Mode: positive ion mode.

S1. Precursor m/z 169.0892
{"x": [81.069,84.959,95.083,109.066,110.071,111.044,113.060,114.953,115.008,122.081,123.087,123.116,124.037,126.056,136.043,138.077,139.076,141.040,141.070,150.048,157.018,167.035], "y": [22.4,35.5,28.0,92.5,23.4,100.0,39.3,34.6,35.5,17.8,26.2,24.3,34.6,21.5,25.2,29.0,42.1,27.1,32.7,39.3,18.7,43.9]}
Fragments with one fitting formula: 141.070 C11H9+. No formula scored well. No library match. RT = 4.8 min

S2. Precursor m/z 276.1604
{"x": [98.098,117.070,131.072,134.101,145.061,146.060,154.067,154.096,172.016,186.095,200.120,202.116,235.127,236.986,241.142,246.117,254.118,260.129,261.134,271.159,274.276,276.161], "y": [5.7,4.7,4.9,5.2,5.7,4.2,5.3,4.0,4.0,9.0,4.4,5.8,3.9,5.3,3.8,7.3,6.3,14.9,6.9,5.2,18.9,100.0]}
Tentative composition C16H22NO3+. RT = 4.7 min

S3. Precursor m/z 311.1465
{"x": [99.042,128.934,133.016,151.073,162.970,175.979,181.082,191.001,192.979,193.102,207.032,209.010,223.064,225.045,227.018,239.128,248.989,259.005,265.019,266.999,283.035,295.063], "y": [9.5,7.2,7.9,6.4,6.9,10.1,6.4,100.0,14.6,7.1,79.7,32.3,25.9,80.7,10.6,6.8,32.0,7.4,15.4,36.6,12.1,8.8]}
Likely siloxane background ion. A better scan would help confirm this. RT = 4.9 min

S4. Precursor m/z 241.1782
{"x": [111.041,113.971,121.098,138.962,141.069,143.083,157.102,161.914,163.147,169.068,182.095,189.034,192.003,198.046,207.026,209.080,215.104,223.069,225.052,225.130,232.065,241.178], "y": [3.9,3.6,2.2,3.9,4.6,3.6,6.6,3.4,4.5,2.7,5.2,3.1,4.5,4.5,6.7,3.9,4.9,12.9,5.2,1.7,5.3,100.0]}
Tentative composition C12H26NaO3+. A better scan would help confirm this. RT = 4.4 min

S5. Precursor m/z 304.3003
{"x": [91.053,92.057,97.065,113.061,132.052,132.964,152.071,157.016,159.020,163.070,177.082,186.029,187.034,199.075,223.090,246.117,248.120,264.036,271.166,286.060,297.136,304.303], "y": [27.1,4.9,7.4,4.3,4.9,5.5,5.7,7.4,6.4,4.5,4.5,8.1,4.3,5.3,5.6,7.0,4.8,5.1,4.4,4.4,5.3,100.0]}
Ion formula C21H38N+; adduct and structure open. A better scan would help confirm this. RT = 4.8 min

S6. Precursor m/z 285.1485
{"x": [77.039,83.082,85.071,105.033,107.085,111.081,134.105,139.006,143.104,159.122,175.148,184.176,185.013,202.104,203.006,228.992,229.088,230.079,243.050,243.132,283.119,283.260], "y": [28.4,11.0,11.3,100.0,15.8,9.6,10.7,11.3,11.3,11.3,9.9,10.7,10.2,10.2,10.2,14.6,58.2,10.4,9.3,29.5,13.1,11.0], "annotation": ["C6H5+","","","C7H5O+","C8H11+","C7H11O+","","","","","","","","","","","C14H13O3+","","","","",""]}
Tentative composition C18H21O3+. RT = 5.2 min

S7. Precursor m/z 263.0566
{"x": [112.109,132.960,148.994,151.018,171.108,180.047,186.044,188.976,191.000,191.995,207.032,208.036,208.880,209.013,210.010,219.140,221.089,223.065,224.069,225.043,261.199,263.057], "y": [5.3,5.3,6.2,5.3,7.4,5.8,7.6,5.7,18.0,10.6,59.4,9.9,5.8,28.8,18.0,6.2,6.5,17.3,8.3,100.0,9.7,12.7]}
Likely siloxane background ion. A better scan would help confirm this. RT = 4.8 min

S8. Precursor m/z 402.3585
{"x": [85.103,111.082,283.264,284.267,285.270,402.358], "y": [3.8,3.5,100.0,21.7,3.4,88.6], "annotation": ["","","C18H35O2+","","","C23H48NO4+ (precursor)"]}
Tentative composition C23H48NO4+. A better scan would help confirm this. RT = 5.2 min

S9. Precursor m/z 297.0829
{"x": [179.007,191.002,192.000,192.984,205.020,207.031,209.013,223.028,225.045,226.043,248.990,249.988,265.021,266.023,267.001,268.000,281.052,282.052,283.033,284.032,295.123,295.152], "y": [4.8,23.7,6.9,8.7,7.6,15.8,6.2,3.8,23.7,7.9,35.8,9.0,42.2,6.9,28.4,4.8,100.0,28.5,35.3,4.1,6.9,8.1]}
Likely siloxane background ion. A better scan would help confirm this. RT = 4.5 min

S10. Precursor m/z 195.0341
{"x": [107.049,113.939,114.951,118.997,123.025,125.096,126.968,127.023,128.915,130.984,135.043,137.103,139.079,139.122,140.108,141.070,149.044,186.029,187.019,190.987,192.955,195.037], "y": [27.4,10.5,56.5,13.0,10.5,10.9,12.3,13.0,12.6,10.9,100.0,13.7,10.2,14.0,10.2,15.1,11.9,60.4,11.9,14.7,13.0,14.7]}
No formula scored well. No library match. RT = 4.7 min

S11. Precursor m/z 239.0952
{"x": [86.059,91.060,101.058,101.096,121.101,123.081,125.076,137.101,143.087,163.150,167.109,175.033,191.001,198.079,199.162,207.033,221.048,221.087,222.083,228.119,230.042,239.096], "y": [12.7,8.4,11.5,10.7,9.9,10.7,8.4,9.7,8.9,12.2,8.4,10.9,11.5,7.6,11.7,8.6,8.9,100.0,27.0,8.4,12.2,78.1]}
Likely siloxane background ion. A better scan would help confirm this. RT = 5.2 min

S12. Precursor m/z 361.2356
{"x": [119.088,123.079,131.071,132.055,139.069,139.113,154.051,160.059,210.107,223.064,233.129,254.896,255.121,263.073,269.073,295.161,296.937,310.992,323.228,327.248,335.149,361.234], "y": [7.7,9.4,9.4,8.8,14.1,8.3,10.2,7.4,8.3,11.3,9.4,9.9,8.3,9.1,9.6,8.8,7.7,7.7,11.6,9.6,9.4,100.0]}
Tentative composition C20H34NaO4+. RT = 5.1 min

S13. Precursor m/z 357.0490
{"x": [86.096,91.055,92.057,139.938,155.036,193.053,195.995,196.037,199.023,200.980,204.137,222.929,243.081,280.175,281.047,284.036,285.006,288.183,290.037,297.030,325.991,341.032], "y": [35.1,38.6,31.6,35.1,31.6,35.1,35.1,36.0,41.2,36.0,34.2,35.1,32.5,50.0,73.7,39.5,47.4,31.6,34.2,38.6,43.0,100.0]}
Fragments with one fitting formula: 91.055 C7H7+, 86.096 C5H12N+. Often a marker: 91.055 (benzyl or tropylium), 86.096 (leucine or isoleucine immonium); isomers are possible. No formula scored well. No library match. RT = 4.9 min

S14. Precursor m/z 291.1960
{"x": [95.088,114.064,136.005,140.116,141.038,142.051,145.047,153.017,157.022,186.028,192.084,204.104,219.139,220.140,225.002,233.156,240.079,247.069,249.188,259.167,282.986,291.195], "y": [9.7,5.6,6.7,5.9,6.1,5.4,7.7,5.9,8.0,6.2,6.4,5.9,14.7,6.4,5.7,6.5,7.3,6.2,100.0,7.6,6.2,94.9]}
Tentative composition C18H27O3+. RT = 4.7 min

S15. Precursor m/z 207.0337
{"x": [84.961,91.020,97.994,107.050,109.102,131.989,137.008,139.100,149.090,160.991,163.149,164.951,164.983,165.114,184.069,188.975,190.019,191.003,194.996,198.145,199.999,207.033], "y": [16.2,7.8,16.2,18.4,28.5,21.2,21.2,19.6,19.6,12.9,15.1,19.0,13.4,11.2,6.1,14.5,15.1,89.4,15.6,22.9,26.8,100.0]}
Mass differences fit C2H6O to 160.991. No formula scored well. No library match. RT = 5.1 min

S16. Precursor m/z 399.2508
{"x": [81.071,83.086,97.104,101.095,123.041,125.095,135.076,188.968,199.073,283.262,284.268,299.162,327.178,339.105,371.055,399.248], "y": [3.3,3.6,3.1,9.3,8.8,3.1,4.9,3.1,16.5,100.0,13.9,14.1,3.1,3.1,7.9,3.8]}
Ion formula C18H40O7P+; adduct and structure open. A better scan would help confirm this. Some main peaks are unassigned, so the spectrum may be mixed. RT = 5.2 min

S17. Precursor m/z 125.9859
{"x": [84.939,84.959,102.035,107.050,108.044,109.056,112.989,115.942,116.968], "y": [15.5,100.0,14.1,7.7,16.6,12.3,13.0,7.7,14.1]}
Likely inorganic or metal-containing ion. A better scan would help confirm this. RT = 4.7 min

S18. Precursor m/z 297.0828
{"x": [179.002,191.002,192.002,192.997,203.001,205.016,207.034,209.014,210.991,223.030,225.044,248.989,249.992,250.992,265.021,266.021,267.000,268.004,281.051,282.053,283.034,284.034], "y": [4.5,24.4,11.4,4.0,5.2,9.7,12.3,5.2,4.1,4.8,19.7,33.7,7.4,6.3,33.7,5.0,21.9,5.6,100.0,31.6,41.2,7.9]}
Likely siloxane background ion. RT = 5.0 min

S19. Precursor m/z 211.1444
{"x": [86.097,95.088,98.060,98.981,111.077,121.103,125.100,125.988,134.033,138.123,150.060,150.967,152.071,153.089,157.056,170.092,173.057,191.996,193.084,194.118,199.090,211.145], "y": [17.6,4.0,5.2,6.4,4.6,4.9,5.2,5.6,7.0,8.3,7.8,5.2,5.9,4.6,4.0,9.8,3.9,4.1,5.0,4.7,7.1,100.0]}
Ion formula C11H19N2O2+; adduct and structure open. RT = 4.9 min

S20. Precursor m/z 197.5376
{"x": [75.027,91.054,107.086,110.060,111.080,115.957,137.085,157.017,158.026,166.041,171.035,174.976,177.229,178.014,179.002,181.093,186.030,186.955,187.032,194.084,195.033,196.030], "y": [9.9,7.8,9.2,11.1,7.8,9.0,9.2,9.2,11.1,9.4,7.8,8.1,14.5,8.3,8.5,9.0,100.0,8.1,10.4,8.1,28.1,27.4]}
No formula scored well. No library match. RT = 5.1 min

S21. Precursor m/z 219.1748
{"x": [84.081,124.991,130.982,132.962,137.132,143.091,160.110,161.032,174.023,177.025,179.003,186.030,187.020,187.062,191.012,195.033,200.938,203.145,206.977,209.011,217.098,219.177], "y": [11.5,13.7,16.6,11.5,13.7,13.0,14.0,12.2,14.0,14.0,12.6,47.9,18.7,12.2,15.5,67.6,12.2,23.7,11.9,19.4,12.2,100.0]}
Fragments with one fitting formula: 137.132 C10H17+. No formula scored well. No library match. RT = 5.2 min

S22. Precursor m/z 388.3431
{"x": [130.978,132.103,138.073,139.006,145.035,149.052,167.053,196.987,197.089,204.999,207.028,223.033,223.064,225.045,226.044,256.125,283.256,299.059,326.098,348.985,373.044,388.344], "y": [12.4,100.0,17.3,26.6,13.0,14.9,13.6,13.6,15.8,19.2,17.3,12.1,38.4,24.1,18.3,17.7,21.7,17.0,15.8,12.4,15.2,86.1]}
Tentative composition C22H46NO4+. Some main peaks are unassigned, so the spectrum may be mixed. RT = 5.2 min

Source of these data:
Sample origin: Slackia isoflavoniconvertens
Instrument: maXis
Preparation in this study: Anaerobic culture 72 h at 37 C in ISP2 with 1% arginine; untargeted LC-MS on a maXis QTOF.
Medium: ISP2 with 1% arginine
Time: 72 h
Method: maXis
Strain: OB21GAM31
Setting: anaerobic, 37 C
Study: UCSF E lenta cultures of 30 isolates
